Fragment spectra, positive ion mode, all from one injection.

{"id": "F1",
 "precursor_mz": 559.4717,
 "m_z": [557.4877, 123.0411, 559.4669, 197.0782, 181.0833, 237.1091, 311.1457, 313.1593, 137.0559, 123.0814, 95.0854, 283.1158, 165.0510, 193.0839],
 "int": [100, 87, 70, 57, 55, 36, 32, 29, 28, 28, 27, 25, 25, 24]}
Best ion formula, uncertain: C36H63O4+. This scan alone may not settle the call. Much of the strong signal is not assigned to this ion. Observed at 10.3 min.

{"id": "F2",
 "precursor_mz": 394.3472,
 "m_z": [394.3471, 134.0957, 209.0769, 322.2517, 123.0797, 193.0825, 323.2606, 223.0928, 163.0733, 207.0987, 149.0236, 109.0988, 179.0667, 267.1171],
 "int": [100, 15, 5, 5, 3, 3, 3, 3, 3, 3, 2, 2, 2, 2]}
Tentatively DODPA, CC(C)(C)CC(C)(C)c1ccc(Nc2ccc(C(C)(C)CC(C)(C)C)cc2)cc1 (C28H43N, [M+H]+). Observed at 10.3 min.

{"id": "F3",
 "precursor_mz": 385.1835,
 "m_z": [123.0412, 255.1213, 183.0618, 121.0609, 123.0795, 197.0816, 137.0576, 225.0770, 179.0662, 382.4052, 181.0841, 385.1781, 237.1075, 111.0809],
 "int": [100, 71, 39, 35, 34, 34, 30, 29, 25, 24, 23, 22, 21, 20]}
No confident formula. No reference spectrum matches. Observed at 10.4 min.

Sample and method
Source given for the study: food metagenome
Mass spectrometer: maXis
Method: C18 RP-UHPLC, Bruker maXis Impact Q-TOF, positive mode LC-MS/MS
Extract: ethanol
Material: food and beverage
Title: Global Foodomics dataset 3500
Accession: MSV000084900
